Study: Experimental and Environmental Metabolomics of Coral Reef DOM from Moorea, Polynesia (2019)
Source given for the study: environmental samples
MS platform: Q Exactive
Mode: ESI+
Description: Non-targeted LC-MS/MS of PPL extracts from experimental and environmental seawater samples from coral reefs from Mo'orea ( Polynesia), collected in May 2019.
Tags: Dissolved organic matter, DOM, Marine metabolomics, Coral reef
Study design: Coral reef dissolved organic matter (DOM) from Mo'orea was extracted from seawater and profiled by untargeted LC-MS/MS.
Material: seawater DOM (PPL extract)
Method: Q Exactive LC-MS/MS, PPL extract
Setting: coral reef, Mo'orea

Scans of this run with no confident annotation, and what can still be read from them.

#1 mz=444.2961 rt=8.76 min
**>50%** 233.1538 [C15H21O2+]	251.1644 [C15H23O3+ (C8H19NO4 lost)]
**15-50%** 85.0649 [C5H9O+]	99.0441 [C5H7O2+]	173.1326 [C13H17+]	175.1119 [C12H15O+]	191.1431 [C13H19O+]	215.1433 [C15H19O+]	269.1750 [C15H25O4+ (C8H17NO3 lost)]
**<15%** 95.0856 [C7H11+]	109.0649 [C7H9O+]	151.1119 [C10H15O+]	183.1018 [C10H15O3+]	197.1326 [C15H17+]
-> Likely formula C23H38O7 ([M+NH4]+, ion C23H42NO7+).

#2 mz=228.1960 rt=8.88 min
**>50%** 130.1591 [C8H20N+ (C5H6O2 lost)]
**15-50%** 99.0441 [C5H7O2+ (C8H19N lost)]	228.1960 [C13H26NO2+ precursor]
-> Likely formula C13H25NO2 ([M+H]+, ion C13H26NO2+).
Ranked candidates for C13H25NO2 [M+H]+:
  N-octyl-4-oxopentanamide, CCCCCCCCNC(=O)CCC(C)=O 0.35
  other 0.65

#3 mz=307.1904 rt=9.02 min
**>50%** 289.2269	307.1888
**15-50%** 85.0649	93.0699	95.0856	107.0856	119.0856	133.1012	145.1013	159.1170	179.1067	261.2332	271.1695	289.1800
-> Losses from the precursor: H2O to 289.1800, 2 H2O to 271.1695. Small ions: 159.1170 C12H15+, 119.0856 C9H11+, 107.0856 C8H11+, 95.0856 C7H11+, 93.0699 C7H9+, 85.0649 C5H9O+. No confident formula. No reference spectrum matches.

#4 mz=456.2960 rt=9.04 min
**>50%** 93.0700 [C7H9+]	95.0492 [C6H7O+]	95.0856 [C7H11+]	99.0441 [C5H7O2+]	107.0856 [C8H11+]	109.0649 [C7H9O+]	111.0805 [C7H11O+]	123.0805	133.1012	149.0963	153.0912 [C9H13O2+]	165.0913 [C10H13O2+]	167.1069 [C10H15O2+]	183.1019 [C10H15O3+]
-> Likely formula C24H38O7 ([M+NH4]+, ion C24H42NO7+).

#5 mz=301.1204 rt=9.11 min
**>50%** 121.0648 [C8H9O+ (C7H13ClO3 lost)]	209.1172 [C12H17O3+ (C3H5ClO lost)]	247.1330 [C15H19O3+ (H3ClO lost)]
**15-50%** 99.0441 [C5H7O2+]	101.0598 [C5H9O2+]	107.0856 [C8H11+ (C7H11ClO4 lost)]	109.0649 [C7H9O+ (C8H13ClO3 lost)]	149.0961	157.0416 [C8H10ClO+ (C7H12O3 lost)]	167.1068 [C10H15O2+ (C5H7ClO2 lost)]	191.1066 [C12H15O2+ (C3H7ClO2 lost)]	229.1226 [C15H17O2+ (H5ClO2 lost)]	283.1093 [C15H20ClO3+ (H2O lost)]	301.1198 [C15H22ClO4+ precursor]
-> Best ion formula, uncertain: C15H22ClO4+.

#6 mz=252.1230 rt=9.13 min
**>50%** 196.0605 [C9H10NO4+ (C4H8 lost)]	224.0919 [C11H14NO4+ (C2H4 lost)]	252.1232 [C13H18NO4+ precursor]
**<15%** 178.0500
-> [M+H]+ of C13H17NO4, probably CCOC(=O)c1cc(C(=O)OCC)c(C)nc1C. Class: Pyridines and derivatives.
Ranked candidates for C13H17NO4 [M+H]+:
  CCOC(=O)c1cc(C(=O)OCC)c(C)nc1C 0.73
  diethyl 2-ethylpyridine-3,5-dicarboxylate, CCOC(=O)c1cnc(CC)c(C(=O)OCC)c1 0.08
  other 0.19

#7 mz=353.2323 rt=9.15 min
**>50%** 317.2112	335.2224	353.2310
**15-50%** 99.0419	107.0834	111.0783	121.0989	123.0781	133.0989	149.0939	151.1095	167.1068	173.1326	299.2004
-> The ion is C20H33O5+. A better scan would help confirm this. Much of the strong signal is not assigned to this ion.

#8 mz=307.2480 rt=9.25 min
**>50%** 85.0649 [C5H9O+]	93.0700 [C7H9+]	95.0856 [C7H11+]	99.0441 [C5H7O2+]	107.0855 [C8H11+]	109.0649 [C7H9O+ (C9H26O4 lost)]	115.1118 [C7H15O+ (C9H20O4 lost)]	119.0856 [C9H11+ (C7H24O5 lost)]	123.0804	133.1012	145.1013	173.1538 [C10H21O2+ (C6H14O3 lost)]	271.1695	289.1802
-> Likely formula C16H34O5 ([M+H]+, ion C16H35O5+). A better scan would help confirm this.
Ranked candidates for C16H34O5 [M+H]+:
  CCCCOCC(C)OCC(C)OCC(C)OCC(C)O 0.08
  2-[2-[2-(2-butoxypropoxy)propoxy]propoxy]propan-1-ol, CCCCOC(C)COC(C)COC(C)COC(C)CO 0.03
  other 0.89

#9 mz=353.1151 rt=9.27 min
**>50%** 103.0754 [C5H11O2+]
**15-50%** 107.0856 [C8H11+]	209.1173 [C12H17O3+ (C5H5O3P lost)]	251.0470 [C12H12O4P+ (C5H10O2 lost)]	317.2111
**<15%** 93.0700 [C7H9+]	95.0856 [C7H11+]	111.0805 [C7H11O+]	121.1012	125.0962 [C8H13O+]	133.1012	151.1118 [C10H15O+]	167.1068 [C10H15O2+ (C7H7O4P lost)]	173.1326 [C13H17+ (C4H5O6P lost)]
-> Best ion formula, uncertain: C17H22O6P+. Class: Organic phosphoric acids and derivatives. A better scan would help confirm this.
Ranked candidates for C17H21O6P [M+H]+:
  COCCOCCOP(=O)(Oc1ccccc1)Oc1ccccc1 (in silico) 0.12
  other 0.88

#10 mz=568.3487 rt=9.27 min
**>50%** 99.0441 [C5H7O2+]	183.1018 [C10H15O3+]	267.1593 [C15H23O4+]
**15-50%** 85.0649 [C5H9O+]	95.0492 [C6H7O+]	107.0856 [C8H11+]	109.0649 [C7H9O+]	123.0805	149.0963	165.0912 [C10H13O2+]	167.1068 [C10H15O2+]	209.1171 [C12H17O3+]	249.1483 [C15H21O3+]	351.2171 [C20H31O5+]
-> Likely formula C30H46O9 ([M+NH4]+, ion C30H50NO9+).

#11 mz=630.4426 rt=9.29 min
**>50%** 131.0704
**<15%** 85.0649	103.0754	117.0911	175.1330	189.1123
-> Small ions: 131.0704 C6H11O3+, 117.0911 C6H13O2+, 103.0754 C5H11O2+. Ranked ion formulas (unconfirmed): C30H64NO12+, score 0.30. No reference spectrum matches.

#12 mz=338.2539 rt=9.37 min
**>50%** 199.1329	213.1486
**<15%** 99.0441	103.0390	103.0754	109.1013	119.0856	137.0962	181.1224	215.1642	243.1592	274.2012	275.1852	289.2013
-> Likely formula C16H32O6 ([M+NH4]+, ion C16H36NO6+). Much of the strong signal is not assigned to this ion.

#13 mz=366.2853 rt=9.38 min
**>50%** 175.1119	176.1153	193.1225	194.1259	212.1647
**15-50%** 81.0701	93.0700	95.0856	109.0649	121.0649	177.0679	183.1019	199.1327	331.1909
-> Small ions: 121.0649 C8H9O+, 109.0649 C7H9O+, 95.0856 C7H11+, 93.0700 C7H9+, 81.0701 C6H9+. No confident formula. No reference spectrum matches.

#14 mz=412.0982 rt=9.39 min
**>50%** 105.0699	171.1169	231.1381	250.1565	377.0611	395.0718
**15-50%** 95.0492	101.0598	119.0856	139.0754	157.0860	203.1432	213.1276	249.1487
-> Losses from the precursor: NH3 to 395.0718, H2O + NH3 to 377.0611. Small ions: 171.1169 C13H15+, 157.0860 C8H13O3+, 119.0856 C9H11+, 105.0699 C8H9+, 101.0598 C5H9O2+, 95.0492 C6H7O+. Ranked ion formulas (unconfirmed): C19H23ClNO5S+, score 0.11. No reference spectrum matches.

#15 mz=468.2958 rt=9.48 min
**>50%** 85.0649 [C5H9O+]	93.0700 [C7H9+]	95.0491 [C6H7O+]	99.0441 [C5H7O2+]	107.0856 [C8H11+]	109.0649 [C7H9O+]	123.0804	149.0962	165.0911 [C10H13O2+]	167.1068 [C10H15O2+]	183.1019 [C10H15O3+]	223.1325 [C13H19O3+]	415.2482 [C25H35O5+ (2 H2O + NH3 lost)]	433.2601 [C25H37O6+ (H2O + NH3 lost)]
-> Likely formula C25H38O7 ([M+NH4]+, ion C25H42NO7+).

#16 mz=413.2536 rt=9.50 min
**>50%** 103.0755 [C5H11O2+]	115.0867	241.1436 [C13H21O4+ (C9H16O3 lost)]
**15-50%** 85.0650 [C5H9O+]	93.0700 [C7H9+]	95.0856 [C7H11+]	99.0441 [C5H7O2+]	104.0787	107.0856 [C8H11+]	109.0649 [C7H9O+]	111.0805 [C7H11O+]	121.1013	123.0806	223.1327 [C13H19O3+ (C9H18O4 lost)]
-> Likely formula C22H36O7 ([M+H]+, ion C22H37O7+).

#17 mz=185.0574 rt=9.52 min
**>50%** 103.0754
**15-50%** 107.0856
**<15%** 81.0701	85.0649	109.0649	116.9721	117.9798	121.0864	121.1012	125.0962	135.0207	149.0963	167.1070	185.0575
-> The ion is C10H10NaO2+. Another ion of the same compound would help confirm this. Much of the strong signal is not assigned to this ion.

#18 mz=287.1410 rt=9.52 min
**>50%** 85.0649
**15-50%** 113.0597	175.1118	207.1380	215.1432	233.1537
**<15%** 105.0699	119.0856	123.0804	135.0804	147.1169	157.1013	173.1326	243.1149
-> Small ions: 173.1326 C13H17+, 157.1013 C12H13+, 147.1169 C11H15+, 119.0856 C9H11+, 113.0597 C6H9O2+, 105.0699 C8H9+, 85.0649 C5H9O+. Ranked ion formulas (unconfirmed): C14H24O4P+, score 0.44; C15H24ClO3+, score 0.11. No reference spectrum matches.

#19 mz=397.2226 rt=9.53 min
**>50%** 183.1018 [C10H15O3+]
**15-50%** 93.0700 [C7H9+]	99.0441 [C5H7O2+]	165.0912 [C10H13O2+]
**<15%** 85.0649 [C5H9O+]	95.0492 [C6H7O+]	95.0856 [C7H11+]	107.0856 [C8H11+]	109.0649 [C7H9O+]	111.0806 [C7H11O+]	121.1013	123.0805	125.0599 [C7H9O2+]	133.1013
-> Likely formula C21H32O7 ([M+H]+, ion C21H33O7+).

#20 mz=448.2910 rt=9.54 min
**>50%** 139.0754 [C8H11O2+]	157.0862 [C8H13O3+]	199.1329 [C11H19O3+]	311.1855
**15-50%** 95.0492 [C6H7O+]	97.0649 [C6H9O+]	99.0441 [C5H7O2+]	109.0649 [C7H9O+]	109.1012 [C8H13+]	111.0805 [C7H11O+]	155.1067 [C9H15O2+]	173.1174 [C9H17O3+]	183.1018 [C10H15O3+]	355.2121 [C19H31O6+ (C3H11NO2 lost)]
-> Likely formula C22H38O8 ([M+NH4]+, ion C22H42NO8+).

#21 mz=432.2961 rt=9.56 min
**>50%** 207.1381 [C13H19O2+]
**15-50%** 85.0650 [C5H9O+]	109.0649 [C7H9O+]	121.0649 [C8H9O+]	125.0962 [C8H13O+]	189.1276 [C13H17O+]	225.1487 [C13H21O3+]	383.2434 [C21H35O6+ (CH7NO lost)]
**<15%** 95.0856 [C7H11+]	97.0649 [C6H9O+]	99.0441 [C5H7O2+]	111.0805 [C7H11O+]	123.0805	147.1169 [C11H15+]
-> Likely formula C22H38O7 ([M+NH4]+, ion C22H42NO7+).

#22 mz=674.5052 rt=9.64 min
**>50%** 117.0911 [C6H13O2+]
**15-50%** 175.1330 [C9H19O3+]
**<15%** 99.0805 [C6H11O+]	101.0962	115.0755 [C6H11O2+]	233.1749 [C12H25O4+]	291.2168
-> [M+NH4]+ of C33H68O12, probably PPG (11), CC(O)COC(C)COC(C)COC(C)COC(C)COC(C)COC(C)COC(C)COC(C)COC(C)COC(C)CO. Class: Organooxygen compounds.
Ranked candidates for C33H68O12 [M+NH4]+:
  PPG (11), CC(O)COC(C)COC(C)COC(C)COC(C)COC(C)COC(C)COC(C)COC(C)COC(C)COC(C)CO 0.71
  other 0.29

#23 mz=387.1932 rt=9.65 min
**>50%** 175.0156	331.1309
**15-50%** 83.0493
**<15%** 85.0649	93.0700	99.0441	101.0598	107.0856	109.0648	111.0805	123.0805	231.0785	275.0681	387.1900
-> Best ion formula, uncertain: C21H27N2O5+.

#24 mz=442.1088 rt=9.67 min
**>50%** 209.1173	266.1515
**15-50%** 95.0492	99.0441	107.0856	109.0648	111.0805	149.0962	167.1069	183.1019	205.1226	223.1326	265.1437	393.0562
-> Small ions: 167.1069 C10H15O2+, 111.0805 C7H11O+, 109.0648 C7H9O+, 107.0856 C8H11+, 99.0441 C5H7O2+, 95.0492 C6H7O+. Ranked ion formulas (unconfirmed): C13H26NNaO12P+, score 0.11. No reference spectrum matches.

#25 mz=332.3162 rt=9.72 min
**>50%** 122.0812 [C4H12NO3+]	135.1169 [C10H15+ (C9H27NO3 lost)]	332.3167 [C19H42NO3+ precursor]
**15-50%** 95.0856 [C7H11+]	107.0856 [C8H11+]	109.1012 [C8H13+]	121.1012	191.1795
**<15%** 83.0857 [C6H11+]	85.1013 [C6H13+]	93.0699 [C7H9+]	118.0863 [C5H12NO2+]	149.1326 [C11H17+ (C8H25NO3 lost)]	153.1275 [C10H17O+ (C9H25NO2 lost)]
-> Best ion formula, uncertain: C19H42NO3+. A better scan would help confirm this.

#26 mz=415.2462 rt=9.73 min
**>50%** 103.0754 [C5H11O2+]
**<15%** 85.0649 [C5H9O+]	93.0700 [C7H9+]	95.0492 [C6H7O+]	95.0856 [C7H11+]	99.0441 [C5H7O2+]	107.0856 [C8H11+]	109.0649 [C7H9O+]	111.0804 [C7H11O+]	119.0857 [C9H11+]	123.0805	201.0524 [C5H14O6P+]	207.1377 [C13H19O2+]	225.1483 [C13H21O3+ (C5H19O5P lost)]
-> Likely bis(2-butoxyethyl) 2-(3-hydroxybutoxy)ethyl phosphate, CCCCOCCOP(=O)(OCCOCCCC)OCCOCCC(C)O or a close isomer (C18H39O8P, [M+H]+). Class: Organic phosphoric acids and derivatives. A better scan would help confirm this.

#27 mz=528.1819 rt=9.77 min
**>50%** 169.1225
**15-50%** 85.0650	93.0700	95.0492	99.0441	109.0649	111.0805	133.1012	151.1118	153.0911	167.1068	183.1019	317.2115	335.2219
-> Small ions: 169.1225 C10H17O2+, 153.0911 C9H13O2+, 151.1118 C10H15O+, 111.0805 C7H11O+, 109.0649 C7H9O+, 99.0441 C5H7O2+, 95.0492 C6H7O+, 93.0700 C7H9+, 85.0650 C5H9O+. Ranked ion formulas (unconfirmed): C18H36NNaO13P+, score 0.14. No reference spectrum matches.

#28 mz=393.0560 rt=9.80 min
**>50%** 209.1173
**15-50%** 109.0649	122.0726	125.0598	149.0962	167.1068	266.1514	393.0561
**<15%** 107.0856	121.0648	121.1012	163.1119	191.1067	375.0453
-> Losses from the precursor: H2O to 375.0453. Small ions: 167.1068 C10H15O2+, 163.1119 C11H15O+, 125.0598 C7H9O2+, 121.0648 C8H9O+, 109.0649 C7H9O+, 107.0856 C8H11+. Ranked ion formulas (unconfirmed): C16H18BrN4O3+, score 0.14; C19H18ClO5S+, score 0.12. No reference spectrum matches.

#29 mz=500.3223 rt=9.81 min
**>50%** 85.0649 [C5H9O+]	95.0492 [C6H7O+]	99.0441 [C5H7O2+]	107.0856 [C8H11+]	109.0649 [C7H9O+]	111.0805 [C7H11O+]	123.0805	125.0962 [C8H13O+]	141.0911 [C8H13O2+]	151.1119 [C10H15O+]	165.0912 [C10H13O2+]	167.1069 [C10H15O2+]	183.1019 [C10H15O3+]	325.2014 [C18H29O5+ (C8H17NO3 lost)]
-> Likely formula C26H42O8 ([M+NH4]+, ion C26H46NO8+).
